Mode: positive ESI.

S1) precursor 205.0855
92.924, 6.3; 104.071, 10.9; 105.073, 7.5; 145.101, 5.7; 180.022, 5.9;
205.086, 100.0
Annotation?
The ion is C12H13O3+. This scan alone may not settle the call. RT = 931 s

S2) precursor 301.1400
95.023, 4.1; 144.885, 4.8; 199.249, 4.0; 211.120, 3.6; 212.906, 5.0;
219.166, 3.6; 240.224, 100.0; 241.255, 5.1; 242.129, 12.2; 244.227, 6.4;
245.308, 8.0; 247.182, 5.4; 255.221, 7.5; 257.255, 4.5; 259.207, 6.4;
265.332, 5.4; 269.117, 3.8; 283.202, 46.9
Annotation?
Tentative composition C16H22NaO4+. This scan alone may not settle the call. RT = 950 s

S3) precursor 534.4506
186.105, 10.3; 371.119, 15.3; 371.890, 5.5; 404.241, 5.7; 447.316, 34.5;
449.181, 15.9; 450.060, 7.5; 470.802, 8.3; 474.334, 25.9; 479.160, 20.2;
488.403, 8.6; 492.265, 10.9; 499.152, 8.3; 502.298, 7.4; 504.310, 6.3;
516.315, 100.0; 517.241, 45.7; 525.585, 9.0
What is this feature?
Tentative composition C33H60NO4+. This scan alone may not settle the call. Much of the strong signal is not assigned to this ion. RT = 940 s

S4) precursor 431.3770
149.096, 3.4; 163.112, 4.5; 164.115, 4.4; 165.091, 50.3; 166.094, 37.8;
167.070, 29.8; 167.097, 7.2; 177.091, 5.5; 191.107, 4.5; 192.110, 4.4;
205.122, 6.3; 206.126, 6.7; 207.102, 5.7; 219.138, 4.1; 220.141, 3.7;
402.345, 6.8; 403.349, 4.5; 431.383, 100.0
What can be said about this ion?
Small ions: 163.112 C11H15O+, 149.096 C10H13O+. RT = 945 s

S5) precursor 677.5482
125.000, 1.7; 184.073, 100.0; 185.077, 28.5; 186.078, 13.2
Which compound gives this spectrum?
Tentative composition C37H76N2O6P+. The selected precursor is its M+2 isotope peak. RT = 964 s

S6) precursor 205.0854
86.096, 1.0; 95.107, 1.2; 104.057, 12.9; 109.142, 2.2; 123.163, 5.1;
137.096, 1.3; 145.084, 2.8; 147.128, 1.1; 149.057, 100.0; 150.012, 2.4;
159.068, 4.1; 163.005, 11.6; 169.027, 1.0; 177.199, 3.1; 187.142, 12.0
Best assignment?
Tentative composition C12H13O3+. This scan alone may not settle the call. Much of the strong signal is not assigned to this ion. RT = 943 s

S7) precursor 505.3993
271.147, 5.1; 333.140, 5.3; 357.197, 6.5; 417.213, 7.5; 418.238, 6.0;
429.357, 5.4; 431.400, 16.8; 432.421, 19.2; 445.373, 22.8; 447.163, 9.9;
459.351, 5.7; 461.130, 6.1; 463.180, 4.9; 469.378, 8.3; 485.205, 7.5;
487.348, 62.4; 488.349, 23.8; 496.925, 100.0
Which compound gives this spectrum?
Tentative composition C30H53N2O4+. This scan alone may not settle the call. Much of the strong signal is not assigned to this ion. RT = 948 s

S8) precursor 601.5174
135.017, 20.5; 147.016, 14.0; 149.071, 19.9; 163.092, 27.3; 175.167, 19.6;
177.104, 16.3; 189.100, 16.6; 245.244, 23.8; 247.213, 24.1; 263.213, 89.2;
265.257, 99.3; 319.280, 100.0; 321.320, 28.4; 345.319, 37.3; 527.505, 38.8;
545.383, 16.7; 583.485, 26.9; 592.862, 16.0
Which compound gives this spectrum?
Tentative composition C39H69O4+. This scan alone may not settle the call. Much of the strong signal is not assigned to this ion. RT = 937 s

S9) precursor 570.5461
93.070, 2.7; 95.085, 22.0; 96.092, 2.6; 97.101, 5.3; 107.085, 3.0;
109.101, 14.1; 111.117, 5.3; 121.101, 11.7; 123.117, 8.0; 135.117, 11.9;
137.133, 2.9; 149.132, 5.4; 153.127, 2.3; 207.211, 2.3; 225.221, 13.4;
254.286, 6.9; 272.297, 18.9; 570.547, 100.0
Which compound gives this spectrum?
Small ions: 153.127 C10H17O+, 149.132 C11H17+, 137.133 C10H17+, 135.117 C10H15+, 123.117 C9H15+, 121.101 C9H13+, 111.117 C8H15+, 109.101 C8H13+, 107.085 C8H11+, 97.101 C7H13+, 95.085 C7H11+, 93.070 C7H9+. RT = 930 s

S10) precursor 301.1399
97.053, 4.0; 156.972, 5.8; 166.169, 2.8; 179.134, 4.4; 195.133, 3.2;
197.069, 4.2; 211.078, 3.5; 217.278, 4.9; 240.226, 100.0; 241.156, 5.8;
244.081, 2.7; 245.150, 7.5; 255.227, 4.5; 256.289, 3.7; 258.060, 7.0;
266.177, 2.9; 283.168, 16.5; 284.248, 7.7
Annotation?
Tentative composition C16H22NaO4+. This scan alone may not settle the call. RT = 935 s

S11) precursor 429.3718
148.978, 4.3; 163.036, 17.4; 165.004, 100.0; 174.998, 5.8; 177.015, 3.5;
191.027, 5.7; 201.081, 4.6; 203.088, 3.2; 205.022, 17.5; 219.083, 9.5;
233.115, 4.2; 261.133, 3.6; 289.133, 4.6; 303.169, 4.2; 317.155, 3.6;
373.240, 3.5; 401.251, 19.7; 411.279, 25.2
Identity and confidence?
The ion is C29H49O2+. This scan alone may not settle the call. Much of the strong signal is not assigned to this ion. RT = 952 s

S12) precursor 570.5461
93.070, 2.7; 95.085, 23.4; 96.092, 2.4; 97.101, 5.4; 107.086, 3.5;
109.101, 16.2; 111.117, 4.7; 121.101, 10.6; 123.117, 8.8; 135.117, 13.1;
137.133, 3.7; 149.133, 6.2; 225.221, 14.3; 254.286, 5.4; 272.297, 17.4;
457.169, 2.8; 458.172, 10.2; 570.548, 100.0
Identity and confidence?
Small ions: 149.133 C11H17+, 137.133 C10H17+, 135.117 C10H15+, 123.117 C9H15+, 121.101 C9H13+, 111.117 C8H15+, 109.101 C8H13+, 107.086 C8H11+, 97.101 C7H13+, 95.085 C7H11+, 93.070 C7H9+. RT = 942 s

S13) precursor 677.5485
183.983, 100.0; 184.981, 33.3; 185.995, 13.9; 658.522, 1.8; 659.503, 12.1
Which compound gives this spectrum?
Reads as inorganic or metal-containing ion. RT = 955 s

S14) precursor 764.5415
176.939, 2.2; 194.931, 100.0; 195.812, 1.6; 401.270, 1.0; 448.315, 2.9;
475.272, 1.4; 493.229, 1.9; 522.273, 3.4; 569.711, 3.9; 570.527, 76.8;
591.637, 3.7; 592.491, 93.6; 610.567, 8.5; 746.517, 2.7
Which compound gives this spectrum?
Tentative composition C40H79NO10P+. This scan alone may not settle the call. RT = 953 s.
Annotated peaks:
194.931 C3O8P+
592.491 C36H66NO5+

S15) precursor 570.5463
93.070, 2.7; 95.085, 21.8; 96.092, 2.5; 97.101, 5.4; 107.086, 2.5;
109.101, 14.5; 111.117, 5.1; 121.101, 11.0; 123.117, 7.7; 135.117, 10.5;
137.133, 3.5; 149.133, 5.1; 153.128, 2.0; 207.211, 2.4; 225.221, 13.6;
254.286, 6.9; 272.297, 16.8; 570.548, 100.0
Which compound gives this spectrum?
Small ions: 153.128 C10H17O+, 149.133 C11H17+, 137.133 C10H17+, 135.117 C10H15+, 123.117 C9H15+, 121.101 C9H13+, 111.117 C8H15+, 109.101 C8H13+, 107.086 C8H11+, 97.101 C7H13+, 95.085 C7H11+, 93.070 C7H9+. RT = 952 s

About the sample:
Acquired on: LTQ Velos ETD
Run type: pooled QC
Method: LC-MS/MS lipidomics positive mode
Study: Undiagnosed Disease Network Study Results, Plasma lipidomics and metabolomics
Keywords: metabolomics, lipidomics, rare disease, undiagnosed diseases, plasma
